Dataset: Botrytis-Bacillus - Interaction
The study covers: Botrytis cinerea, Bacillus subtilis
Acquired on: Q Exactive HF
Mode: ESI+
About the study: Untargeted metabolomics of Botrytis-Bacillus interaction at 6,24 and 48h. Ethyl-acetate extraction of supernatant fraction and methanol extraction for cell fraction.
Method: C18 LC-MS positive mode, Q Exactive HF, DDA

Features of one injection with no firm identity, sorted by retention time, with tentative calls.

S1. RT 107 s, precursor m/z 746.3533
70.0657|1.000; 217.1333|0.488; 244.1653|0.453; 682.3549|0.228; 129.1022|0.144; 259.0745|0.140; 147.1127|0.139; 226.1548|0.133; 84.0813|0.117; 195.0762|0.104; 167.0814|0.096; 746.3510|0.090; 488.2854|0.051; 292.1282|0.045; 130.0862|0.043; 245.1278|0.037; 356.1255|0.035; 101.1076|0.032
C35H52N7O9S+; most likely C35H51N7O9S as [M+H]+. No structure assigned. (p = 0.75).
Peak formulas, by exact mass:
- 70.0657 = C4H8N+
- 84.0813 = C5H10N+
- 129.1022 = C6H13N2O+
- 130.0862 = C6H12NO2+
- 147.1127 = C6H15N2O2+
- 167.0814 = C8H11N2O2+
- 195.0762 = C9H11N2O3+
- 217.1333 = C13H17N2O+
- 226.1548 = C11H20N3O2+
- 244.1653 = C11H22N3O3+
- 259.0745 = C10H15N2O4S+
- 682.3549 = C34H48N7O8+ (loss of CH4OS)
- 746.3510 = C35H52N7O9S+ precursor

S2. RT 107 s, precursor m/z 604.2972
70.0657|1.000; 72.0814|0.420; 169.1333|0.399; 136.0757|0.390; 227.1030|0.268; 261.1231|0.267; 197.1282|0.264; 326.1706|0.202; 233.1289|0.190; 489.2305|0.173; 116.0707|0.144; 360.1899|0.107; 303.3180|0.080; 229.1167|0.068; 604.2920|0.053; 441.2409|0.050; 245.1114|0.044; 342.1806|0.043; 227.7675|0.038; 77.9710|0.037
Likely beta-casochemotide-1, CC(C)C(NC(=O)C1CCCN1C(=O)C(N)Cc1ccc(O)cc1)C(=O)NC(CCC(=O)O)C(=O)N1CCCC1C(=O)O or a close isomer (C29H41N5O9, [M+H]+). Likely class: Polypeptides. (p = 0.76).
Structure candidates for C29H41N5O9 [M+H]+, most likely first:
- beta-casochemotide-1, CC(C)C(NC(=O)C1CCCN1C(=O)C(N)Cc1ccc(O)cc1)C(=O)NC(CCC(=O)O)C(=O)N1CCCC1C(=O)O 0.76
- something else 0.24
Peak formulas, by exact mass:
- 70.0657 = C4H8N+
- 72.0814 = C4H10N+
- 116.0707 = C5H10NO2+
- 136.0757 = C8H10NO+
- 169.1333 = C9H17N2O+
- 197.1282 = C10H17N2O2+
- 227.1030 = C10H15N2O4+
- 233.1289 = C13H17N2O2+
- 261.1231 = C14H17N2O3+
- 326.1706 = C15H24N3O5+
- 342.1806 = C19H24N3O3+
- 360.1899 = C16H28N2O7+•
- 604.2920 = C29H42N5O9+ precursor

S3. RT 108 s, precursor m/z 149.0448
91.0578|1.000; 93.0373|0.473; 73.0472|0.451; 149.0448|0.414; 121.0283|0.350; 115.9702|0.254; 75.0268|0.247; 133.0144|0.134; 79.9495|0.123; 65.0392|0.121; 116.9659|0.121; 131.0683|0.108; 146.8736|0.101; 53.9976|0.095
Formula: undetermined. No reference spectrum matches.

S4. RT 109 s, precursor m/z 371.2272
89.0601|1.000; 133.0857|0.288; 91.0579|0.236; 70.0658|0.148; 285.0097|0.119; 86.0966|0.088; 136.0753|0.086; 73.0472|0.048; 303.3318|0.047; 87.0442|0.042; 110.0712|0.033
Small ions: 133.0857 C6H13O3+, 89.0601 C4H9O2+, 86.0966 C5H12N+. Formula: undetermined. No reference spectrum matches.

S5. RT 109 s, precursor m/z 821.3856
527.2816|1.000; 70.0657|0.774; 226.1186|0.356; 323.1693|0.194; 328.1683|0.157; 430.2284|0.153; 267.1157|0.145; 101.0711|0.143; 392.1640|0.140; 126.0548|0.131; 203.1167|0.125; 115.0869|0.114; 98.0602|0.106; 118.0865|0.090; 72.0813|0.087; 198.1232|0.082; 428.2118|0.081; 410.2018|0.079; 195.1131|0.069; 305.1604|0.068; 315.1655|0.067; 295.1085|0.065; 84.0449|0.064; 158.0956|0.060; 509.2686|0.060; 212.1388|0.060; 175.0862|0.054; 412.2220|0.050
Tentative composition C37H57N8O11S+. (p = 0.59).
Peak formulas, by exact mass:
- 70.0657 = C4H8N+
- 72.0813 = C4H10N+
- 84.0449 = C4H6NO+
- 98.0602 = C5H8NO+
- 101.0711 = C4H9N2O+
- 115.0869 = C5H11N2O+
- 118.0865 = C5H12NO2+
- 126.0548 = C6H8NO2+
- 175.0862 = C10H11N2O+
- 198.1232 = C9H16N3O2+
- 203.1167 = C10H13N5+•
- 212.1388 = C10H18N3O2+
- 226.1186 = C10H16N3O3+
- 315.1655 = C12H27O9+

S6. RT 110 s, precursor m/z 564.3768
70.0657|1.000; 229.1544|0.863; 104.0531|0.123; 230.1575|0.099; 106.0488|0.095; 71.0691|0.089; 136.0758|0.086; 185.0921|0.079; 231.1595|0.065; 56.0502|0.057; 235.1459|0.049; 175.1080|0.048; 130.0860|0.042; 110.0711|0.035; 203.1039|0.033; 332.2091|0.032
Small ions: 136.0758 C8H10NO+, 70.0657 C4H8N+. Formula: undetermined. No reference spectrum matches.

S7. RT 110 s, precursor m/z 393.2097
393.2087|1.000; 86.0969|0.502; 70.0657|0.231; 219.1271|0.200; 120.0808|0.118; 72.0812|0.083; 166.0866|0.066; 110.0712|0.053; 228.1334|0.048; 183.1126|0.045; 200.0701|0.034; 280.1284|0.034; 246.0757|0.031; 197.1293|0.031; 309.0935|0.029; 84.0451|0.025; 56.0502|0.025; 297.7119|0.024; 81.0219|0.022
Small ions: 166.0866 C9H12NO2+, 120.0808 C8H10N+, 110.0712 C5H8N3+, 86.0969 C5H12N+, 72.0812 C4H10N+, 70.0657 C4H8N+. Formula: undetermined. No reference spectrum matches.

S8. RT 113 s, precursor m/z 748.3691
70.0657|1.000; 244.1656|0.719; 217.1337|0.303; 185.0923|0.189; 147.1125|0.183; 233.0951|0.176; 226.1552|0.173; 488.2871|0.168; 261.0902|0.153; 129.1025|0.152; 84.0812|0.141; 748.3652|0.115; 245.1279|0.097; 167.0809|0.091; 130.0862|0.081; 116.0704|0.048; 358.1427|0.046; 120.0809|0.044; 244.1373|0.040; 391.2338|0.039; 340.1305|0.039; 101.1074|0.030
Likely CSCCC(NC(=O)C(N)CCC(=O)O)C(=O)N1CCCC1C(=O)NC(Cc1ccccc1)C(=O)N1CCCC1C(=O)NC(CCCCN)C(=O)O or a close isomer (C35H53N7O9S, [M+H]+). Likely class: Polypeptides. (p = 0.77).
Structure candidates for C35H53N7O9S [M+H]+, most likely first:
- CSCCC(NC(=O)C(N)CCC(=O)O)C(=O)N1CCCC1C(=O)NC(Cc1ccccc1)C(=O)N1CCCC1C(=O)NC(CCCCN)C(=O)O 0.77
- something else 0.23
Peak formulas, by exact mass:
- 70.0657 = C4H8N+
- 84.0812 = C5H10N+
- 116.0704 = C5H10NO2+
- 120.0809 = C8H10N+
- 129.1025 = C6H13N2O+
- 130.0862 = C6H12NO2+
- 147.1125 = C6H15N2O2+
- 167.0809 = C8H11N2O2+
- 185.0923 = C8H13N2O3+
- 217.1337 = C13H17N2O+
- 226.1552 = C11H20N3O2+
- 244.1656 = C11H22N3O3+
- 245.1279 = C14H17N2O2+
- 261.0902 = C10H17N2O4S+
- 748.3652 = C35H54N7O9S+ precursor

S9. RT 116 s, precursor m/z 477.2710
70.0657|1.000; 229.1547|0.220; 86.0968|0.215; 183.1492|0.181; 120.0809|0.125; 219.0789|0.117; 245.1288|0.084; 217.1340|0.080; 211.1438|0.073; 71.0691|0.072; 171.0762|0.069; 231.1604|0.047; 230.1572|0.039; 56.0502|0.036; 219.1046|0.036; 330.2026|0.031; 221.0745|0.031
Tentative composition C24H37N4O6+. Another ion of the same compound would help confirm this. (p = 0.54).
Peak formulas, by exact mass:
- 70.0657 = C4H8N+
- 86.0968 = C5H12N+
- 120.0809 = C8H10N+
- 171.0762 = C7H11N2O3+
- 183.1492 = C10H19N2O+
- 211.1438 = C11H19N2O2+
- 217.1340 = C13H17N2O+
- 219.0789 = C14H9N3+•
- 229.1547 = C11H21N2O3+
- 245.1288 = C14H17N2O2+

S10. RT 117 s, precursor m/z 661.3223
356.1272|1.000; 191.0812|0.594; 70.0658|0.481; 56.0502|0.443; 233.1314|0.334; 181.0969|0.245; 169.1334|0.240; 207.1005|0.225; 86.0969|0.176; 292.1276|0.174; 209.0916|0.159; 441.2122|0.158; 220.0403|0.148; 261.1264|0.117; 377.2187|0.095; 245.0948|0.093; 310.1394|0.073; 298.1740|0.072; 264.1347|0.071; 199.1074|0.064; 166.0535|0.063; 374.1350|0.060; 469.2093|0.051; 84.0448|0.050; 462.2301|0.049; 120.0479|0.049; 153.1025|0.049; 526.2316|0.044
Small ions: 169.1334 C9H17N2O+, 86.0969 C5H12N+. Formula: undetermined. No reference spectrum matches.

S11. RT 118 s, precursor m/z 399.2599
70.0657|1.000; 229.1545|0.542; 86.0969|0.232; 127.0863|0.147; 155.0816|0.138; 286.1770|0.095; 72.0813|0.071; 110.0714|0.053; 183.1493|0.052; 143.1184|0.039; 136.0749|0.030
[M+H]+ of C19H34N4O5; a weak lead is CCC(C)C(NC(=O)C1CCCN1C(=O)C(NC(=O)C(C)N)C(C)C)C(=O)O or something close to it. (p = 0.52).
Structure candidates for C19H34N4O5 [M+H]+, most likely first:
- CCC(C)C(NC(=O)C1CCCN1C(=O)C(NC(=O)C(C)N)C(C)C)C(=O)O 0.19
- CC(C)CC(NC(=O)C1CCCN1C(=O)C(NC(=O)C(C)N)C(C)C)C(=O)O (in silico) 0.03
- something else 0.78
Peak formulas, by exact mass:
- 70.0657 = C4H8N+
- 72.0813 = C4H10N+
- 86.0969 = C5H12N+
- 110.0714 = C5H8N3+
- 127.0863 = C6H11N2O+
- 155.0816 = C7H11N2O2+
- 183.1493 = C10H19N2O+
- 229.1545 = C11H21N2O3+
- 286.1770 = C13H24N3O4+

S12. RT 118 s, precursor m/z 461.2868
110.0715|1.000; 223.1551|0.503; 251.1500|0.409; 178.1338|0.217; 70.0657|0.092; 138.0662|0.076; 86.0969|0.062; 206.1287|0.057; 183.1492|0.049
Small ions: 138.0662 C6H8N3O+, 110.0715 C5H8N3+, 86.0969 C5H12N+, 70.0657 C4H8N+. Candidate ion formulas, none certain: C23H37N6O4+ (score 0.18, explains 98%). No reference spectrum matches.

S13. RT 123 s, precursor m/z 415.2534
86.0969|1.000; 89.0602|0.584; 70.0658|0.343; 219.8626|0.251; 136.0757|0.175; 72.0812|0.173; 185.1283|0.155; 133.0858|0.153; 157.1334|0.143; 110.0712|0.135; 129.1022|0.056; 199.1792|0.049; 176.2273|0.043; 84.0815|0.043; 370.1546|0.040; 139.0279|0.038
Tentative composition C19H35N4O6+. (p = 0.74).
Peak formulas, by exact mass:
- 70.0658 = C4H8N+
- 72.0812 = C4H10N+
- 84.0815 = C5H10N+
- 86.0969 = C5H12N+
- 89.0602 = C4H9O2+
- 110.0712 = C5H8N3+
- 129.1022 = C6H13N2O+
- 133.0858 = C6H13O3+
- 136.0757 = C8H10NO+
- 157.1334 = C8H17N2O+
- 185.1283 = C9H17N2O2+

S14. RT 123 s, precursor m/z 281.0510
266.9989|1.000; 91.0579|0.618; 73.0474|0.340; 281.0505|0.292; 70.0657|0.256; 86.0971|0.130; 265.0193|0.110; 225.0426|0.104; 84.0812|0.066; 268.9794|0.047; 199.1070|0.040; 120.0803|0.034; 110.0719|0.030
Reads as siloxane background ion. (p = 0.95)

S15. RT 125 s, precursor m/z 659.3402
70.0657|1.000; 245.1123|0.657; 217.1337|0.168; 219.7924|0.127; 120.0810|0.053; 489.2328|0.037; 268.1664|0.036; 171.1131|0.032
Likely CC(NC(=O)C(N)C(C)C)C(=O)N1CCCC1C(=O)NC(Cc1ccccc1)C(=O)N1CCCC1C(=O)NC(CCC(=O)O)C(=O)O or a close isomer (C32H46N6O9, [M+H]+). Likely class: Carboxylic acids and derivatives. (p = 0.73).
Structure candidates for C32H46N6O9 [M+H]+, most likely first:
- CC(NC(=O)C(N)C(C)C)C(=O)N1CCCC1C(=O)NC(Cc1ccccc1)C(=O)N1CCCC1C(=O)NC(CCC(=O)O)C(=O)O 0.73
- something else 0.27
Peak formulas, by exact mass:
- 70.0657 = C4H8N+
- 120.0810 = C8H10N+
- 217.1337 = C13H17N2O+
- 245.1123 = C8H15N5O4+•

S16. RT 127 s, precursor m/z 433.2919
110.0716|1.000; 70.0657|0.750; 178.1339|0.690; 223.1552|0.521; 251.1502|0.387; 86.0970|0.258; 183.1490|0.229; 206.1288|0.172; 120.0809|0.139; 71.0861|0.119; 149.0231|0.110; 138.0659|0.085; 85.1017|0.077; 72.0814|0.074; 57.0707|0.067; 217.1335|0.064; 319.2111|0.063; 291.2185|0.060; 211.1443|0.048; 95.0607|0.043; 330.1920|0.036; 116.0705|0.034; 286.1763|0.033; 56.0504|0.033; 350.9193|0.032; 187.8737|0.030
Small ions: 149.0231 C8H5O3+, 138.0659 C6H8N3O+, 120.0809 C8H10N+, 110.0716 C5H8N3+, 86.0970 C5H12N+, 85.1017 C6H13+, 72.0814 C4H10N+, 71.0861 C5H11+, 70.0657 C4H8N+. Candidate ion formulas, none certain: C22H37N6O3+ (score 0.20, explains 94%). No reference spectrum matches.

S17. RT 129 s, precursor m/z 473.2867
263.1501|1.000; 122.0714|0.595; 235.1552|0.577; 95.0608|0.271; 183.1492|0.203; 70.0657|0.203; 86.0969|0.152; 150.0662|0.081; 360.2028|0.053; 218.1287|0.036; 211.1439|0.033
Small ions: 122.0714 C6H8N3+, 95.0608 C5H7N2+, 86.0969 C5H12N+, 70.0657 C4H8N+. Candidate ion formulas, none certain: C24H37N6O4+ (score 0.11, explains 97%). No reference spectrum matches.

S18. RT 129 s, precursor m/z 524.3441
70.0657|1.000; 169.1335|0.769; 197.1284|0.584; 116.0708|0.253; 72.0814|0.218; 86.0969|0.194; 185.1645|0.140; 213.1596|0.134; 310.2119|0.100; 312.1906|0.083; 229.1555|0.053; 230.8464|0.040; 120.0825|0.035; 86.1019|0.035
[M+H]+ of C26H45N5O6; a weak lead is CC(C)CC(NC(=O)C(N)C(C)C)C(=O)N1CCCC1C(=O)NC(C(=O)N1CCCC1C(=O)O)C(C)C or something close to it. Likely class: Polypeptides. (p = 0.61).
Structure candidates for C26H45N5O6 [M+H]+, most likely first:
- CC(C)CC(NC(=O)C(N)C(C)C)C(=O)N1CCCC1C(=O)NC(C(=O)N1CCCC1C(=O)O)C(C)C 0.61
- CCC(C)C(NC(=O)C(N)C(C)C)C(=O)N1CCCC1C(=O)NC(C(=O)N1CCCC1C(=O)O)C(C)C (in silico) 0.03
- something else 0.36
Peak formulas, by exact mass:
- 70.0657 = C4H8N+
- 72.0814 = C4H10N+
- 86.0969 = C5H12N+
- 116.0708 = C5H10NO2+
- 169.1335 = C9H17N2O+
- 185.1645 = C10H21N2O+
- 197.1284 = C10H17N2O2+
- 213.1596 = C11H21N2O2+
- 229.1555 = C11H21N2O3+

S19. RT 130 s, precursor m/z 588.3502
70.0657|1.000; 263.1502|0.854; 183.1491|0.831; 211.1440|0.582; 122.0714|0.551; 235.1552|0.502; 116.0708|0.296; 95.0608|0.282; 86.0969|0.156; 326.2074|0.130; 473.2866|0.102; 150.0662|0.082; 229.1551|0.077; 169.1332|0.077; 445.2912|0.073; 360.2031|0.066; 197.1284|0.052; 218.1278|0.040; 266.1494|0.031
C29H46N7O6+; most likely C29H45N7O6 as [M+H]+. No structure assigned. (p = 0.71).
Peak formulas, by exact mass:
- 70.0657 = C4H8N+
- 86.0969 = C5H12N+
- 95.0608 = C5H7N2+
- 116.0708 = C5H10NO2+
- 122.0714 = C6H8N3+
- 150.0662 = C7H8N3O+
- 169.1332 = C9H17N2O+
- 183.1491 = C10H19N2O+
- 197.1284 = C10H17N2O2+
- 211.1440 = C11H19N2O2+
- 229.1551 = C11H21N2O3+
- 326.2074 = C16H28N3O4+
- 360.2031 = C18H26N5O3+
- 473.2866 = C24H37N6O4+
